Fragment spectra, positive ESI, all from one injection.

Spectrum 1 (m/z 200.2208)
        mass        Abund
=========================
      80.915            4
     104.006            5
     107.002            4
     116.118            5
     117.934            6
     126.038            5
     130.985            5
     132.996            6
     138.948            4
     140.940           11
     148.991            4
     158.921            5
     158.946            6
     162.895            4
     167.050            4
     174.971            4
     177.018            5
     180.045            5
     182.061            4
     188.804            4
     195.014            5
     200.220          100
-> No annotation. Eluted at 247 s.

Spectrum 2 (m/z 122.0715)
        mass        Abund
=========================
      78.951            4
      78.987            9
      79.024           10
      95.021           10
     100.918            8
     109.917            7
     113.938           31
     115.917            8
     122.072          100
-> Likely inorganic or metal-containing ion. A better scan would help confirm this. (p = 0.71). Eluted at 247 s.

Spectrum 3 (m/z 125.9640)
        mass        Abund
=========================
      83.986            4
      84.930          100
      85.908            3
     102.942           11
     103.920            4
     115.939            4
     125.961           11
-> Likely inorganic or metal-containing ion. (p = 0.80). Eluted at 248 s.

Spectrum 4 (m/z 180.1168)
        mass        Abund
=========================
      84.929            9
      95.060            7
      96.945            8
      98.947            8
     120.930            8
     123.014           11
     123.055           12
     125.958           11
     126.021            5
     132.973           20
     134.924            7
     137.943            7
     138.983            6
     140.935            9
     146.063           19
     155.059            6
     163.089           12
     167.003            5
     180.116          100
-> Neutral losses: NH3 to 163.089. Eluted at 251 s.

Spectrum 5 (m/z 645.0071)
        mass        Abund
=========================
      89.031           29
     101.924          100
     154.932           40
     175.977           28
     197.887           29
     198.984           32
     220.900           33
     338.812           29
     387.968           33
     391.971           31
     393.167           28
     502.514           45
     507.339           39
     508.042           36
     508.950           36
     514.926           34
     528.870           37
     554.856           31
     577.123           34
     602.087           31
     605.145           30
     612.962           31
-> Likely inorganic or metal-containing ion. (p = 0.65). Eluted at 294 s.

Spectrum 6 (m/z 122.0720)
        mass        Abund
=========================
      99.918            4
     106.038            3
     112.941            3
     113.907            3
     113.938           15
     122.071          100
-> Ion formula probably C6H8N3+. Eluted at 351 s.

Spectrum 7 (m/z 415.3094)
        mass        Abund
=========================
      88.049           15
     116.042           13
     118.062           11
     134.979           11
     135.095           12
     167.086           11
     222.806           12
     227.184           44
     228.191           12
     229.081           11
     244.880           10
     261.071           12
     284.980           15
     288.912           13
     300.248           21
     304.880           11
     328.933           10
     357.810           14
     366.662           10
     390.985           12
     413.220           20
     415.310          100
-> No confident match or formula. Eluted at 370 s.

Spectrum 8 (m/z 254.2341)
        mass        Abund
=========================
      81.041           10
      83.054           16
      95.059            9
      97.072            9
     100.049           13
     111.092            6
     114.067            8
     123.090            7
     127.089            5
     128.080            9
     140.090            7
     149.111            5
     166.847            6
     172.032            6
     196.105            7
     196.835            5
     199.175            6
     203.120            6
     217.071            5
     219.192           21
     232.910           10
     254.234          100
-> Small ions: 111.092 C6H11N2+. Eluted at 384 s.

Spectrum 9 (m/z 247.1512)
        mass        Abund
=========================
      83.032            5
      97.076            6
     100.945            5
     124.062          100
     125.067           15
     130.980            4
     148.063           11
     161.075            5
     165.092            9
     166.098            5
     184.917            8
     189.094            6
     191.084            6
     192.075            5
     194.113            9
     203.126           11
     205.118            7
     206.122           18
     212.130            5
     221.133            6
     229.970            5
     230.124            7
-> Small ions: 97.076 C5H9N2+. Candidate ion formulas, none certain: C8H19N6O3+, score 0.12. Eluted at 397 s.

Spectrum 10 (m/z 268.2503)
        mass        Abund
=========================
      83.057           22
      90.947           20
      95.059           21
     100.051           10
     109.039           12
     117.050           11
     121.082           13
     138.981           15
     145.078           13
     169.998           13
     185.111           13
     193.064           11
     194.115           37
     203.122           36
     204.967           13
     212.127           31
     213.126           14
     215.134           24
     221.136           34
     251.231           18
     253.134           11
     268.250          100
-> No confident match or formula. Eluted at 405 s.

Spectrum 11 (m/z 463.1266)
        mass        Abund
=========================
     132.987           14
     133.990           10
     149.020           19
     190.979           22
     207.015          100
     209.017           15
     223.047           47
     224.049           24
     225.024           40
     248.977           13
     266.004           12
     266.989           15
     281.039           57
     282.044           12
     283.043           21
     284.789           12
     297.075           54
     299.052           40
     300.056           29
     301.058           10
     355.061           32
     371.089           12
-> Ion formula probably C22H23O11+. This ion alone may not settle the call. Some main peaks are unassigned, so the spectrum may be mixed. Eluted at 409 s.

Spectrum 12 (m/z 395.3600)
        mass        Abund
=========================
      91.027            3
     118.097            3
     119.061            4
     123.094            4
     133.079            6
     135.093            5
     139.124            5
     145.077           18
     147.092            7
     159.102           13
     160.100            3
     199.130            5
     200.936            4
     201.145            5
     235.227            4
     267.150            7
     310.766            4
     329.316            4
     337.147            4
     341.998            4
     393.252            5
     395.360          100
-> Small ions: 147.092 C9H11N2+, 139.124 C8H15N2+, 118.097 C4H12N3O+. Eluted at 413 s.

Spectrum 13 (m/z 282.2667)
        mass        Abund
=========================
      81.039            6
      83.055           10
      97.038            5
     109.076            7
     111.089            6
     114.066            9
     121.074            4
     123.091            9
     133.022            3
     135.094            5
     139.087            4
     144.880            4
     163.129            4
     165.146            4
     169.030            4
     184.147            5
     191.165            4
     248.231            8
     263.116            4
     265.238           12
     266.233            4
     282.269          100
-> Small ions: 109.076 C6H9N2+. Eluted at 422 s.

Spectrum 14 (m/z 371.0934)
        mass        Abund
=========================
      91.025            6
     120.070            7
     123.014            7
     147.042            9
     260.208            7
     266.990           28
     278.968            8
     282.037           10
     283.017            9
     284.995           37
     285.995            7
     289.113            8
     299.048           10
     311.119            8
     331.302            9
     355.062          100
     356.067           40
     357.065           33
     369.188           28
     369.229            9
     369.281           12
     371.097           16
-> No annotation. Eluted at 446 s.

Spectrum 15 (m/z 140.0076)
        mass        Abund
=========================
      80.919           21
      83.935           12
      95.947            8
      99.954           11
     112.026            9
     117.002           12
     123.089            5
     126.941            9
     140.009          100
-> Likely inorganic or metal-containing ion. (p = 0.65). Eluted at 450 s.

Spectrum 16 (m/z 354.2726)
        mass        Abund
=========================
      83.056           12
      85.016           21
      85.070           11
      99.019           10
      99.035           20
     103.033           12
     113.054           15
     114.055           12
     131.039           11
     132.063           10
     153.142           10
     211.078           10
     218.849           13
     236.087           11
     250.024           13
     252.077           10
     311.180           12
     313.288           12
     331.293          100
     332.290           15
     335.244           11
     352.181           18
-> Small ions: 114.055 C5H8NO2+, 99.019 C3H3N2O2+. Eluted at 465 s.

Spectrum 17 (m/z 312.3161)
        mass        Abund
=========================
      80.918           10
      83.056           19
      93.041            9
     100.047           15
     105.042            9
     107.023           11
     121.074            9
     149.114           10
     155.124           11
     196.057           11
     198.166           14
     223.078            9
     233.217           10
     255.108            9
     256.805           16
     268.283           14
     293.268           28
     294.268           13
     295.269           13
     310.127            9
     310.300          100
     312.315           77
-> Unassigned. Eluted at 466 s.

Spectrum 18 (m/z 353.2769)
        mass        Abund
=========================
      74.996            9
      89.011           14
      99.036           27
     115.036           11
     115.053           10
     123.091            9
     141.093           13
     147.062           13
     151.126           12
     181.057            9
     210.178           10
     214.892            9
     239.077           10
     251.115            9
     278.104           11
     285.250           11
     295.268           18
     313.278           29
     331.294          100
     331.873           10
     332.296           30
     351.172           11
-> Small ions: 123.091 C7H11N2+, 115.053 C9H7+. Eluted at 472 s.

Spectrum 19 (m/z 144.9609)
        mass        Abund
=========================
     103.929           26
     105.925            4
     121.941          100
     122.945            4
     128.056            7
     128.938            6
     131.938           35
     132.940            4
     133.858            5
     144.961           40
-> Likely inorganic or metal-containing ion. (p = 0.80). Eluted at 473 s.

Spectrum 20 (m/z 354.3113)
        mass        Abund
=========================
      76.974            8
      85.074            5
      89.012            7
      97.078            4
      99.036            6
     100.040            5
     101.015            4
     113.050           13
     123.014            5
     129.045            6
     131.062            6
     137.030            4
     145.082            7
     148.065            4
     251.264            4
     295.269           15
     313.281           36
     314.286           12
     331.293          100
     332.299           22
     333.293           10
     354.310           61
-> Small ions: 129.045 C8H5N2+, 100.040 C4H6NO2+. Eluted at 485 s.

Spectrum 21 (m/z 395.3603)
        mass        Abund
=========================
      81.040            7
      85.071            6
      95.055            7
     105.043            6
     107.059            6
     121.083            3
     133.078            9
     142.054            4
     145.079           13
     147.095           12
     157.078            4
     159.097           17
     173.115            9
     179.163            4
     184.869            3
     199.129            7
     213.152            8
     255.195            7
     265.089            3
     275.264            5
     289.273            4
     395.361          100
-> No annotation. Eluted at 494 s.

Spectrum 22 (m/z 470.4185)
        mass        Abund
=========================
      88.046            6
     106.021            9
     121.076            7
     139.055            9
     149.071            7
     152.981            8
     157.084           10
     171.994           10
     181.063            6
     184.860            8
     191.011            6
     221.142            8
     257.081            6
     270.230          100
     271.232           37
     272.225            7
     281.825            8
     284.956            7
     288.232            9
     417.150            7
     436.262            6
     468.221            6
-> Small ions: 139.055 C11H7+, 121.076 C7H9N2+. Eluted at 502 s.

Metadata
Acquired on: maXis
Run type: blank
Data set: 20200205 FecalKit LCMS Evaluation
Keywords: fecal, swabs
